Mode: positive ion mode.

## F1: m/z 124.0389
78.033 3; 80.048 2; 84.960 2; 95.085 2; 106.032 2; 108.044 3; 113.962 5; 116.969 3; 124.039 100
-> The ion is C6H6NO2+. A better scan would help confirm this. tR 324 s.

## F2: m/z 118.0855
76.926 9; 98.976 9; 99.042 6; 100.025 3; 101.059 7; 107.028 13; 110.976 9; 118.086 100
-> Best ion formula, uncertain: C5H12NO2+. A better scan would help confirm this. tR 327 s.

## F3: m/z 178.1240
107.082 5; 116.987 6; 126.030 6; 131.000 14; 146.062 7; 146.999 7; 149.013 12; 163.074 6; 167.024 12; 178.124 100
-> Best ion formula, uncertain: C11H16NO+. A better scan would help confirm this. tR 332 s.

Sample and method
MS platform: maXis
Run details: method: reverse phase C18, ESI positive, maXis Impact HD; run type: blank
Project: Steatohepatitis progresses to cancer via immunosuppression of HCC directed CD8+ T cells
